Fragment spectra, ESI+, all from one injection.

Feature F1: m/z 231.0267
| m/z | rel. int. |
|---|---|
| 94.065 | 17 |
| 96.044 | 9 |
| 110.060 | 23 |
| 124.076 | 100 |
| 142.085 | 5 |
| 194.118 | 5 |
Ion formula probably C7H12KO6+. Another ion of the same compound would help confirm this. Some main peaks are unassigned, so the spectrum may be mixed. Retention 17 s.

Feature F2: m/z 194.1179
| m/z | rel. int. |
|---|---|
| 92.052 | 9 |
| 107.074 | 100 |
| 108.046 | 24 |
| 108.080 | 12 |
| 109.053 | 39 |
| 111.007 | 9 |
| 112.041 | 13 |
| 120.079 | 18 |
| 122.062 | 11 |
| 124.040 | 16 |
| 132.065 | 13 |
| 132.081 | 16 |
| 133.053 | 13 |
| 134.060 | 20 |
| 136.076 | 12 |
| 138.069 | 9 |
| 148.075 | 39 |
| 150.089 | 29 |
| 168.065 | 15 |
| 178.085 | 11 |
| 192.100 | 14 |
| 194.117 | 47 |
Likely formula C11H15NO2 ([M+H]+, ion C11H16NO2+). Retention 21 s.
Peak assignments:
m/z 107.074 C7H9N+•
m/z 109.053 C6H7NO+•
m/z 124.040 C6H6NO2+ (loss of C5H10)
m/z 132.081 C9H10N+ (loss of C2H6O2)
m/z 133.053 C8H7NO+•
m/z 134.060 C8H8NO+ (loss of C3H8O)
m/z 136.076 C8H10NO+ (loss of C3H6O)
m/z 194.117 C11H16NO2+ precursor
Candidates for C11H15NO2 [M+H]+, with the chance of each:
4-(4-methoxyphenyl)morpholine, COc1ccc(N2CCOCC2)cc1 (15%)
other (85%)

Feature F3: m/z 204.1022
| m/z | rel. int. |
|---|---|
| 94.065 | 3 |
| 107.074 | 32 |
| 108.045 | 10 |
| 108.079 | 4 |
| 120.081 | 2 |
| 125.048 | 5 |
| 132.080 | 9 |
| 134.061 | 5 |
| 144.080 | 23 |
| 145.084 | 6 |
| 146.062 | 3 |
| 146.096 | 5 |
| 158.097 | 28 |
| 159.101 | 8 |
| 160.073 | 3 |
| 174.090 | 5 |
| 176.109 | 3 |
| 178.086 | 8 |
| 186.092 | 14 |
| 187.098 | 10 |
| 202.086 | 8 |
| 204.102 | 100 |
Ion formula probably C12H14NO2+. Another ion of the same compound would help confirm this. Retention 25 s.
Peak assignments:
m/z 94.065 C6H8N+ (loss of C6H6O2)
m/z 107.074 C7H9N+•
m/z 108.045 C6H6NO+ (loss of C6H8O)
m/z 120.081 C8H10N+ (loss of C4H4O2)
m/z 125.048 C6H7NO2+•
m/z 132.080 C9H10N+ (loss of C3H4O2)
m/z 134.061 C8H8NO+ (loss of C4H6O)
m/z 146.096 C10H12N+ (loss of C2H2O2)
m/z 158.097 C11H12N+ (loss of CH2O2)
m/z 186.092 C12H12NO+ (loss of H2O)
m/z 204.102 C12H14NO2+ precursor

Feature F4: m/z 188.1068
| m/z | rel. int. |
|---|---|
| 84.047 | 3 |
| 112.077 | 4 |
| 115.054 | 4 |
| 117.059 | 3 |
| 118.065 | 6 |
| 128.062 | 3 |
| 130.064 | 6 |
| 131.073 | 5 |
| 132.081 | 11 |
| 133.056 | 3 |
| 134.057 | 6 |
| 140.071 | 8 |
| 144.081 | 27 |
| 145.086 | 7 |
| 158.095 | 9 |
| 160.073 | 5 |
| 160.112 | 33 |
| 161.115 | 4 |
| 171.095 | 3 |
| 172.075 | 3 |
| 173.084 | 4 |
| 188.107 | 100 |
Ion formula probably C12H14NO+. The call may need more than this one scan. Retention 25 s.
Peak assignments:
m/z 115.054 C9H7+ (loss of C3H7NO)
m/z 117.059 C8H7N+•
m/z 118.065 C8H8N+ (loss of C4H6O)
m/z 131.073 C9H9N+•
m/z 132.081 C9H10N+ (loss of C3H4O)
m/z 144.081 C10H10N+ (loss of C2H4O)
m/z 160.112 C11H14N+ (loss of CO)
m/z 173.084 C11H11NO+•
m/z 188.107 C12H14NO+ precursor

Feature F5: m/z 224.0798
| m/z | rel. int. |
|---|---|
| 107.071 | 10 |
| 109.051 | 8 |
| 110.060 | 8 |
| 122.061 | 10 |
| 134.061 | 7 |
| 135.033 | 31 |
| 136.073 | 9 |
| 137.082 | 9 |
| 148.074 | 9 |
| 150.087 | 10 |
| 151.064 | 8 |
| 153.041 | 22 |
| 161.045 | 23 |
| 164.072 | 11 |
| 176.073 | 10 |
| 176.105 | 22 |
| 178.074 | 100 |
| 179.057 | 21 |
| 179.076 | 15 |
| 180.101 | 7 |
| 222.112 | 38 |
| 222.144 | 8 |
Losses from the precursor: CH2O2 to 178.074. By mass alone: 122.061 C7H8NO+. No formula scored well. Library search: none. Retention 27 s.

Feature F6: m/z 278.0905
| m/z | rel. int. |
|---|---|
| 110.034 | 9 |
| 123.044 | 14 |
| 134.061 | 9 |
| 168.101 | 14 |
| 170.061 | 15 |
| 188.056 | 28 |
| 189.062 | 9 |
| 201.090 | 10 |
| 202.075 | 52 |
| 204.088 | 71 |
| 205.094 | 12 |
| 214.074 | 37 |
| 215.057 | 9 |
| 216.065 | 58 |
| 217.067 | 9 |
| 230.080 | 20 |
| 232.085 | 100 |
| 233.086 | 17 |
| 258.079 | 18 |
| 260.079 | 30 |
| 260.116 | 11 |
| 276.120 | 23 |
Losses from the precursor: CH2O2 to 232.085, CH2O2 + H2O to 214.074. By mass alone: 123.044 C7H7O2+. No formula scored well. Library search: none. Retention 29 s.

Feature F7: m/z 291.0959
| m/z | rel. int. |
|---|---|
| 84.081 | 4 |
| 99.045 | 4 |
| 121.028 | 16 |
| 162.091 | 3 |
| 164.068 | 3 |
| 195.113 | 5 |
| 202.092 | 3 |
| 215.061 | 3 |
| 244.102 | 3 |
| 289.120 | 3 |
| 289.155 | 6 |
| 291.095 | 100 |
Likely formula C12H16N2O5 ([M+Na]+, ion C12H16N2NaO5+). Another ion of the same compound would help confirm this. Retention 30 s.
Peak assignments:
m/z 84.081 C5H10N+
m/z 99.045 C5H7O2+ (loss of C7H9N2NaO3)
m/z 121.028 C7H5O2+ (loss of C5H11N2NaO3)
m/z 164.068 C7H11NNaO2+ (loss of C5H5NO3)
m/z 195.113 C10H15N2O2+ (loss of C2HNaO3)
m/z 291.095 C12H16N2NaO5+ precursor

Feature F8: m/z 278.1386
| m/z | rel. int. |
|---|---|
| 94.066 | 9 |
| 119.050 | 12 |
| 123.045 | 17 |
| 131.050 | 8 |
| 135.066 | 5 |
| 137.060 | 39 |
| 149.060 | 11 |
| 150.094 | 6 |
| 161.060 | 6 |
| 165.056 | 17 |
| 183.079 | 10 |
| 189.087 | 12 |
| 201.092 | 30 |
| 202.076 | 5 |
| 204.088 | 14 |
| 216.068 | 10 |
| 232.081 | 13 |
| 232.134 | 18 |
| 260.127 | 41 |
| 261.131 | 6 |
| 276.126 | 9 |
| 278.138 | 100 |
Likely formula C15H19NO4 ([M+H]+, ion C15H20NO4+). Retention 32 s.

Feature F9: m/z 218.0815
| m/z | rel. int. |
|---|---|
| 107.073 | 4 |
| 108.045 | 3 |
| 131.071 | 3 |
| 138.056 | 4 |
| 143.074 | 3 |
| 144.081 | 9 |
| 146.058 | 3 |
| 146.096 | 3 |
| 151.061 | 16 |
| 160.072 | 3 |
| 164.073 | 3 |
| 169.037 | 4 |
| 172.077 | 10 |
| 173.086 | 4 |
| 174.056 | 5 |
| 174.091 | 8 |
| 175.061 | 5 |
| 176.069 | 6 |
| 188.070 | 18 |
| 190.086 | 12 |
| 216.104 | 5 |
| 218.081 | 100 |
Ion formula C12H12NO3+; adduct and structure open. Another ion of the same compound would help confirm this. Retention 38 s.

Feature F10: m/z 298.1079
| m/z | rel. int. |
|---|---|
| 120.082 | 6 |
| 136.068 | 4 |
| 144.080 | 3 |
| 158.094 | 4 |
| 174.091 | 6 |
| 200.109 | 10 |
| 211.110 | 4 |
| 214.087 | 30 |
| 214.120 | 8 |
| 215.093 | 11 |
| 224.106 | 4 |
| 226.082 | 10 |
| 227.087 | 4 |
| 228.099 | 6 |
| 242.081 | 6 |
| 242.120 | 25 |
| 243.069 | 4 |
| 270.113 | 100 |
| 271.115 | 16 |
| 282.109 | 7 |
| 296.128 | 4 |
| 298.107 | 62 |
Reads as metal adduct ion. Retention 50 s.

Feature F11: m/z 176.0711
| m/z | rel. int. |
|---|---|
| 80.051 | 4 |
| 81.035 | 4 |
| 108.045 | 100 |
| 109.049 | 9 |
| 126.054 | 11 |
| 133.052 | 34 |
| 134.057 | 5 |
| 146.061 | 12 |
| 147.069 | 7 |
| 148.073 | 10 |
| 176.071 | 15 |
Ion formula probably C10H10NO2+. Possibly formed in the source. Retention 71 s.
Peak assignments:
m/z 108.045 C6H6NO+ (loss of C4H4O)
m/z 133.052 C8H7NO+•
m/z 146.061 C9H8NO+ (loss of CH2O)
m/z 176.071 C10H10NO2+ precursor

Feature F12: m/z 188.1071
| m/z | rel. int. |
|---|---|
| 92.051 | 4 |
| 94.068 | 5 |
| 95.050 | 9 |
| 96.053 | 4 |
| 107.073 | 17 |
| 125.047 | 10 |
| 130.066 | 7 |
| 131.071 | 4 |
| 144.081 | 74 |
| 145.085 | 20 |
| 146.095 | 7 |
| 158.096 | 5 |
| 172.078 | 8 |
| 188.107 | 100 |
Ion formula probably C12H14NO+. Possibly formed in the source. Retention 100 s.
Peak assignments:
m/z 95.050 C6H7O+ (loss of C6H7N)
m/z 107.073 C7H9N+•
m/z 130.066 C9H8N+ (loss of C3H6O)
m/z 144.081 C10H10N+ (loss of C2H4O)
m/z 188.107 C12H14NO+ precursor

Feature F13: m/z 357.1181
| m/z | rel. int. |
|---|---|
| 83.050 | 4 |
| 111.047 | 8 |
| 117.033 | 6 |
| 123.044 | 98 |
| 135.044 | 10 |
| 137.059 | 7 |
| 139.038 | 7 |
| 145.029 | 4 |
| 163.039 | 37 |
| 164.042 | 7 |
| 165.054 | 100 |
Tentatively O=C(CCc1ccc(O)c(O)c1)OC1CC(O)(C(=O)O)CC(O)C1O or a related isomer (C16H20O9, [M+H]+). Retention 115 s.
Peak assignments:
m/z 83.050 C5H7O+
m/z 117.033 C8H5O+
m/z 123.044 C7H7O2+
m/z 135.044 C8H7O2+
m/z 137.059 C8H9O2+
m/z 145.029 C9H5O2+
m/z 163.039 C9H7O3+ (loss of C7H14O6)
m/z 165.054 C9H9O3+ (loss of C7H12O6)
Candidates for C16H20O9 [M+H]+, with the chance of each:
O=C(CCc1ccc(O)c(O)c1)OC1CC(O)(C(=O)O)CC(O)C1O (36%)
O=C(CCc1ccc(O)c(O)c1)OC1C(O)CC(O)(C(=O)O)CC1O (in silico) (3%)
other (61%)

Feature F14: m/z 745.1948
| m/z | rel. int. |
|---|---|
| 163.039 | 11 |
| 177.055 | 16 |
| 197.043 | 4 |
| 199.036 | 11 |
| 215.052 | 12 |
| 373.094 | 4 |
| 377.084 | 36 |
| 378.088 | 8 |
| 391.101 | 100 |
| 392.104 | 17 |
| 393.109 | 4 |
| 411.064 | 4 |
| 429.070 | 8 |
Likely formula C33H38O18 ([M+Na]+, ion C33H38NaO18+). Retention 137 s.
Peak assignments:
m/z 163.039 C9H7O3+
m/z 177.055 C10H9O3+
m/z 197.043 C7H10NaO5+
m/z 199.036 C10H8NaO3+
m/z 215.052 C7H12NaO6+
m/z 373.094 C19H17O8+
m/z 377.084 C16H18NaO9+
m/z 391.101 C17H20NaO9+

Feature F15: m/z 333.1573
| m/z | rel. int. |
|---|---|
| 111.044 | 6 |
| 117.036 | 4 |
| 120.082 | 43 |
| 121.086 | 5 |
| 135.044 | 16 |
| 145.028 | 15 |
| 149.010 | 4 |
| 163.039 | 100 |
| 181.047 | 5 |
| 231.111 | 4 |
By mass alone: 111.044 C6H7O2+. Ranked ion formulas (unconfirmed): C14H26N2O5P+ (73% of fragment height). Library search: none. Retention 163 s.

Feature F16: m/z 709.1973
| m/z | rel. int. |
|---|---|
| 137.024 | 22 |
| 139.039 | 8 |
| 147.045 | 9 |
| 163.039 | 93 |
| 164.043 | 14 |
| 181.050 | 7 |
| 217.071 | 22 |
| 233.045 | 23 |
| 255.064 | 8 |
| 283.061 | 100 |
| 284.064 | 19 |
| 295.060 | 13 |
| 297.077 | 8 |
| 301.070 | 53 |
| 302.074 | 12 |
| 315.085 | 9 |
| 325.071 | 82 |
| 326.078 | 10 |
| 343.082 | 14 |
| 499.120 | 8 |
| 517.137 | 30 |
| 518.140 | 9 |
Likely formula C32H36O18 ([M+H]+, ion C32H37O18+). Retention 176 s.
Peak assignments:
m/z 137.024 C7H5O3+
m/z 139.039 C7H7O3+
m/z 147.045 C9H7O2+
m/z 163.039 C9H7O3+
m/z 181.050 C9H9O4+
m/z 217.071 C9H13O6+
m/z 233.045 C12H9O5+
m/z 283.061 C16H11O5+
m/z 295.060 C17H11O5+
m/z 297.077 C17H13O5+
m/z 325.071 C18H13O6+
m/z 343.082 C18H15O7+
m/z 517.137 C25H25O12+ (loss of C7H12O6)

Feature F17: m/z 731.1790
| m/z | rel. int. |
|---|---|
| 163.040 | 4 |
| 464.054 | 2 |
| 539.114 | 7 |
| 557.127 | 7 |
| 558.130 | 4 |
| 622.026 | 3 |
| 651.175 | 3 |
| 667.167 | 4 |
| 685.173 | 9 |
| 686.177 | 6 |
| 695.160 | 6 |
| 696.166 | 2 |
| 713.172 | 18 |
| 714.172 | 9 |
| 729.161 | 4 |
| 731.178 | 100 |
Likely formula C32H36O18 ([M+Na]+, ion C32H36NaO18+). Retention 176 s.

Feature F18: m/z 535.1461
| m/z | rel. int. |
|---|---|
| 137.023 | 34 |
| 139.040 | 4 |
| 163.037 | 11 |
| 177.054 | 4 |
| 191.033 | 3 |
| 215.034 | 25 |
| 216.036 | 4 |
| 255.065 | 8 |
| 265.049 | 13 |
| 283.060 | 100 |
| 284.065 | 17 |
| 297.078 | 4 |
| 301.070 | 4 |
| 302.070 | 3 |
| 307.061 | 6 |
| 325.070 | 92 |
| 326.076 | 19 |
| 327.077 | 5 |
Ion formula probably C25H27O13+. Retention 182 s.
Peak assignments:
m/z 137.023 C7H5O3+
m/z 139.040 C7H7O3+
m/z 215.034 C12H7O4+
m/z 283.060 C16H11O5+
m/z 297.078 C17H13O5+
m/z 307.061 C18H11O5+

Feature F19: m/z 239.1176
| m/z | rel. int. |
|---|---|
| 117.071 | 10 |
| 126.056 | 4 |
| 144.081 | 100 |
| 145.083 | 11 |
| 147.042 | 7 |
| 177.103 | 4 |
By mass alone: 144.081 C10H10N+. Ranked ion formulas (unconfirmed): C15H15N2O+ (52% of fragment height). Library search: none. Retention 189 s.

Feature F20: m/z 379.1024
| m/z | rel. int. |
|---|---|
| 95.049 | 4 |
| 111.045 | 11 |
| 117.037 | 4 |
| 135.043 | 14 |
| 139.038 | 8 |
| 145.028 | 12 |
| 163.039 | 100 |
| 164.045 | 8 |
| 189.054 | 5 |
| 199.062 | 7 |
Ion formula C18H19O9+; adduct and structure open. This scan alone may not settle the call. Retention 191 s.
Peak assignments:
m/z 111.045 C6H7O2+
m/z 163.039 C9H7O3+
m/z 199.062 C9H11O5+ (loss of C9H8O4)
Candidates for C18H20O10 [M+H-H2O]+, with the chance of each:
CC(=O)OC1C(O)CC(O)(C(=O)O)CC1OC(=O)C=Cc1ccc(O)c(O)c1 (12%)
CC(=O)OC1CC(O)(C(=O)O)CC(OC(=O)C=Cc2ccc(O)c(O)c2)C1O (10%)
other (78%)

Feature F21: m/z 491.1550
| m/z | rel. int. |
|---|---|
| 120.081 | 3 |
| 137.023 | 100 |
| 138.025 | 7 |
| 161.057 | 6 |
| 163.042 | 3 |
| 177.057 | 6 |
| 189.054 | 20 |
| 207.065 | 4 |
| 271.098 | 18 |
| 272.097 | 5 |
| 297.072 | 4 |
Likely formula C22H28O11 ([M+Na]+, ion C22H28NaO11+). This scan alone may not settle the call. Retention 204 s.
Peak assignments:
m/z 137.023 C7H5O3+
m/z 161.057 C8H10NaO2+
m/z 207.065 C11H11O4+
m/z 271.098 C16H15O4+
Candidates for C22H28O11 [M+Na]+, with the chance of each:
COc1cc(C(=O)C(CO)Oc2c(OC)cc(C(O)C(O)CO)cc2OC)cc(OC)c1O (in silico) (12%)
other (88%)

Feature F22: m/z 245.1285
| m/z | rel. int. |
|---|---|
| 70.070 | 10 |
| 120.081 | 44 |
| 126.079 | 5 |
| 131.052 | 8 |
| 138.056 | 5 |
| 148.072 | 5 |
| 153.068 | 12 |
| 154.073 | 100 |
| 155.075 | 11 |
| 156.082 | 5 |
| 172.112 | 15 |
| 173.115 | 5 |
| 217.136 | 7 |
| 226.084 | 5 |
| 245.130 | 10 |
Tentatively cyclo(L-Phe-D-Pro), O=C1NC(Cc2ccccc2)C(=O)N2CCCC12 or a related isomer (C14H16N2O2, [M+H]+). This scan alone may not settle the call. Retention 212 s.
Peak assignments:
m/z 120.081 C8H10N+ (loss of C6H7NO2)
m/z 154.073 C7H10N2O2+•
m/z 156.082 C11H10N+ (loss of C3H7NO2)
m/z 172.112 C12H14N+ (loss of C2H3NO2)
m/z 245.130 C14H17N2O2+ precursor
Candidates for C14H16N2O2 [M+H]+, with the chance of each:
cyclo(L-Phe-D-Pro), O=C1NC(Cc2ccccc2)C(=O)N2CCCC12 (52%)
other (48%)

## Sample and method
Source given for the study: food metagenome
Acquired on: maXis
Extract: ethanol-water (9:1)
Food category: beverage_nonalcoholic
Setting: liquid
Method: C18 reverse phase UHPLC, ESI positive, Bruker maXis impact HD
Material: beverage
Data set: GFOP - Food - Beverage - Data set 1
